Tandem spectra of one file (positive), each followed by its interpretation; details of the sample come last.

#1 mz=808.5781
> 146.9788;31
> 146.9862;19 [C4H4O4P+]
> 184.0719;8
> 603.5290;18
> 604.5484;4
> 625.5200;62
> 626.5164;15
> 627.5395;7
> 749.4838;9
> 749.5179;22 [C41H75NaO8P+ (C3H9N lost)]
> 750.4907;8
> 750.5258;5
> 751.4955;3
> 808.5839;100 [C44H84NNaO8P+ precursor]
Which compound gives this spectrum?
Best ion formula, uncertain: C44H84NNaO8P+. Likely class: Glycerophospholipids. Estimated probability 0.64. Retention time: 279 s. Collision energy 20.

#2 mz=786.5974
> 184.0742;100 [C5H15NO4P+]
> 184.1104;2
> 185.0776;5
> 786.5979;24 [C44H85NO8P+ precursor]
What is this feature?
Best ion formula, uncertain: C44H85NO8P+. Likely class: Glycerophospholipids. Estimated probability 0.88. Retention time: 279 s. Collision energy 20.

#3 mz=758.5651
> 184.0737;100 [C5H15NO4P+]
> 185.0779;5
> 758.5655;18 [C42H81NO8P+ precursor]
What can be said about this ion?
A weak lead: PC 34:2, C42H80NO8P, [M+H]+. Estimated probability 0.54. Retention time: 263 s. Collision energy 20.

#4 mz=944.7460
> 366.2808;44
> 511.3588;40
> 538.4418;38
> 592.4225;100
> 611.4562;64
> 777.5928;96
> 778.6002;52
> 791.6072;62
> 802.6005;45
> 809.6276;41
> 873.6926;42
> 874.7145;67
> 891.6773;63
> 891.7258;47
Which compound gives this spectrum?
Best ion formula, uncertain: C57H100NO9+. The selected precursor is its M+2 isotope peak. Estimated probability 0.83. Retention time: 275 s. Collision energy 20.

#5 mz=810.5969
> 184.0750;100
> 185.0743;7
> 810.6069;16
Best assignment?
Ion C46H85NO8P+, likely [M+H]+ of C46H84NO8P; structure open. Likely class: Glycerophospholipids. Estimated probability 0.88. Retention time: 267 s. Collision energy 20.

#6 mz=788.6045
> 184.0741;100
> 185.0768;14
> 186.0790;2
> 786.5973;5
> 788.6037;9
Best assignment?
Composition C44H85NO8P+; not identified further. Likely class: Glycerophospholipids. The selected precursor is its M+2 isotope peak. Estimated probability 0.98. Retention time: 277 s. Collision energy 20.

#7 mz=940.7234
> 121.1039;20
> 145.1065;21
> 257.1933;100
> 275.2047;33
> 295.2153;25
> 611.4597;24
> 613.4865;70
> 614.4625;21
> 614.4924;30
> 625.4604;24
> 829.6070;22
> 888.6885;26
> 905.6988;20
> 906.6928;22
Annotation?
Precursor loses H2O + NH3 to 905.6988. Retention time: 275 s. Collision energy 20.

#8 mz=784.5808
> 184.0742;100 [C5H15NO4P+]
> 185.0767;7
> 784.5760;20
Annotation?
Ion C44H83NO8P+, likely [M+H]+ of C44H82NO8P; structure open. Likely class: Glycerophospholipids. Estimated probability 0.81. Retention time: 271 s. Collision energy 20.

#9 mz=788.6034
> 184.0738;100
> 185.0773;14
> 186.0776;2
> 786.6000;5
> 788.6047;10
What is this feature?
Composition C44H85NO8P+; not identified further. Likely class: Glycerophospholipids. The selected precursor is its M+2 isotope peak. Estimated probability 0.98. Retention time: 279 s. Collision energy 20.

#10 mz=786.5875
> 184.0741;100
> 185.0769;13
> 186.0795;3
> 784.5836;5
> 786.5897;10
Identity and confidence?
Likely the lipid PC 36:3 (C44H82NO8P, [M+H]+). The selected precursor is its M+2 isotope peak. Estimated probability 0.82. Retention time: 263 s. Collision energy 20.

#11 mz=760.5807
> 184.0742;100 [C5H15NO4P+]
> 185.0782;6
> 760.5866;19 [C42H83NO8P+ precursor]
Identity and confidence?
Ion C42H83NO8P+, likely [M+H]+ of C42H82NO8P; structure open. Likely class: Glycerophospholipids. Estimated probability 0.88. Retention time: 275 s. Collision energy 20.

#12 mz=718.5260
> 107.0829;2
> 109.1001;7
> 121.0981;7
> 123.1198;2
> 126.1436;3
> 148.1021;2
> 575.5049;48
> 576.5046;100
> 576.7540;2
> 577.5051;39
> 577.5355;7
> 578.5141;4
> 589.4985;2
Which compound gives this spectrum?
A weak lead: PE 34:2, C39H74NO8P, [M+H]+. The selected precursor is its M+2 isotope peak. Estimated probability 0.66. Retention time: 263 s. Collision energy 20.

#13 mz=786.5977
> 184.0738;100 [C5H15NO4P+]
> 184.1103;2
> 185.0772;5
> 786.5981;24 [C44H85NO8P+ precursor]
Best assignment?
Best ion formula, uncertain: C44H85NO8P+. Likely class: Glycerophospholipids. Estimated probability 0.88. Retention time: 278 s. Collision energy 20.

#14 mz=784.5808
> 184.0737;100 [C5H15NO4P+]
> 185.0806;3
> 784.5861;15 [C44H83NO8P+ precursor]
Annotation?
Ion C44H83NO8P+, likely [M+H]+ of C44H82NO8P; structure open. Likely class: Glycerophospholipids. Estimated probability 0.81. Retention time: 273 s. Collision energy 20.

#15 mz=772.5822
> 184.0746;100 [C5H15NO4P+]
> 185.0682;3
> 185.0784;4
> 772.5870;24 [C43H83NO8P+ precursor]
What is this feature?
Ion C43H83NO8P+, likely [M+H]+ of C43H82NO8P; structure open. Likely class: Glycerophospholipids. Estimated probability 0.82. Retention time: 269 s. Collision energy 20.

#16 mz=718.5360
> 109.1023;6 [C8H13+]
> 123.1239;3
> 136.1180;3
> 265.2512;2
> 339.2931;2
> 575.5189;2
> 577.3858;4
> 577.4362;3
> 577.5141;100
> 578.5135;58
> 579.4995;7 [C36H67O5+ (C3H10NO3P lost)]
> 579.5342;8
Best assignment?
Ion C39H77NO8P+, likely [M+H]+ of C39H76NO8P; structure open. Likely class: Glycerophospholipids. A better scan would help confirm this. Estimated probability 0.84. Retention time: 278 s. Collision energy 20.

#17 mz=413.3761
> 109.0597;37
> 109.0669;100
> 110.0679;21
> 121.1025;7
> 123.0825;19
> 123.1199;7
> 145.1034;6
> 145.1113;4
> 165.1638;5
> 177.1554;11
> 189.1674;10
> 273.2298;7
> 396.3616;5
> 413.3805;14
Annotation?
Best ion formula, uncertain: C29H49O+. A better scan would help confirm this. Some main peaks are unassigned, so the spectrum may be mixed. Retention time: 267 s. Collision energy 20.

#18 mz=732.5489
> 109.1018;5 [C8H13+]
> 119.0842;3
> 149.1314;3
> 184.0711;6
> 184.0836;8
> 263.2361;2
> 341.2972;2
> 590.5299;4
> 603.5355;100 [C39H71O4+ (CH8NO4P lost)]
> 604.5242;27
> 604.5577;19
> 605.5233;12
Identity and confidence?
Composition C40H79NO8P+; not identified further. Likely class: Glycerophospholipids. Estimated probability 0.92. Retention time: 274 s. Collision energy 20.
Structure candidates for C40H75O8P [M+NH4]+, most likely first: CCCCCCCCC=CCCCCCCCC(=O)OCC(COP(=O)(O)OC)OC(=O)CCCCCCCC=CCCCCCCCC (30%) | not listed (70%)

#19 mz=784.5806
> 184.0739;100 [C5H15NO4P+]
> 185.0774;6
> 784.5827;22 [C44H83NO8P+ precursor]
Which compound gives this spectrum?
Ion C44H83NO8P+, likely [M+H]+ of C44H82NO8P; structure open. Likely class: Glycerophospholipids. Estimated probability 0.81. Retention time: 263 s. Collision energy 20.

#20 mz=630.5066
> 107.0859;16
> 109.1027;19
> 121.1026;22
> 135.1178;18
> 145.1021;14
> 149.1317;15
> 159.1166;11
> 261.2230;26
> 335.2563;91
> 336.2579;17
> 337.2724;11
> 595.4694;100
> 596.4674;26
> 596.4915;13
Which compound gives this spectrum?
Composition C39H68NO5+; not identified further. Retention time: 270 s. Collision energy 20.

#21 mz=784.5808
> 184.0739;100 [C5H15NO4P+]
> 185.0753;3
> 185.0834;3
> 784.5774;29
Identity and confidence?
Ion C44H83NO8P+, likely [M+H]+ of C44H82NO8P; structure open. Likely class: Glycerophospholipids. Estimated probability 0.81. Retention time: 270 s. Collision energy 20.

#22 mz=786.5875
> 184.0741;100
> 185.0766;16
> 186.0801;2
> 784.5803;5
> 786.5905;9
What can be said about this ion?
Likely the lipid PC 36:3 (C44H82NO8P, [M+H]+). The selected precursor is its M+2 isotope peak. Estimated probability 0.85. Retention time: 262 s. Collision energy 20.

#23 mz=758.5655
> 184.0746;100 [C5H15NO4P+]
> 185.0768;5
> 758.5696;23 [C42H81NO8P+ precursor]
What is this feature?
Ion C42H81NO8P+, likely [M+H]+ of C42H80NO8P; structure open. Likely class: Glycerophospholipids. Estimated probability 0.93. Retention time: 265 s. Collision energy 20.

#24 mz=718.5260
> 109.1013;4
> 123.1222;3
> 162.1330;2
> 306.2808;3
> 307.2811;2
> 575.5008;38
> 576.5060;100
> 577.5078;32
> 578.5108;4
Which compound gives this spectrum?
Composition C39H75NO8P+; not identified further. Likely class: Glycerophospholipids. The selected precursor is its M+2 isotope peak. Estimated probability 0.91. Retention time: 262 s. Collision energy 20.

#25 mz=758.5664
> 184.0738;100 [C5H15NO4P+]
> 185.0784;3
> 758.5652;6 [C42H81NO8P+ precursor]
Annotation?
A weak lead: PC 34:2, C42H80NO8P, [M+H]+. Estimated probability 0.54. Retention time: 269 s. Collision energy 20.

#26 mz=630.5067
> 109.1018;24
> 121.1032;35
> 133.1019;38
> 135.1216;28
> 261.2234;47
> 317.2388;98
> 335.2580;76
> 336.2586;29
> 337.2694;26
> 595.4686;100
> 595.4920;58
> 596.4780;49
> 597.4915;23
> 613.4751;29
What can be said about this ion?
Composition C39H68NO5+; not identified further. Retention time: 274 s. Collision energy 20.

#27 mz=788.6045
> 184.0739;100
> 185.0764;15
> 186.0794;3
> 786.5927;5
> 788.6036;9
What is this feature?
Composition C44H85NO8P+; not identified further. Likely class: Glycerophospholipids. The selected precursor is its M+2 isotope peak. Estimated probability 0.98. Retention time: 278 s. Collision energy 20.

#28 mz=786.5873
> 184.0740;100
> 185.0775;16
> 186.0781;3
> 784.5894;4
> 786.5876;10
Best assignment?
Likely the lipid PC 36:3 (C44H82NO8P, [M+H]+). The selected precursor is its M+2 isotope peak. Estimated probability 0.85. Retention time: 264 s. Collision energy 20.

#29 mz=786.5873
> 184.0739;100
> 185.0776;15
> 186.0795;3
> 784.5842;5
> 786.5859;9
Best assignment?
Likely the lipid PC 36:3 (C44H82NO8P, [M+H]+). The selected precursor is its M+2 isotope peak. Estimated probability 0.81. Retention time: 264 s. Collision energy 20.

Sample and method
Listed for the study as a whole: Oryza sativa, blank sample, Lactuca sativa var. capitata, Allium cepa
Instrument: Waters Xevo G2 Q-Tof
Sample metadata: biomaterial provider: National BioResource Project; tissue: seed; strain: B01167; organism: Glycine soja
Title: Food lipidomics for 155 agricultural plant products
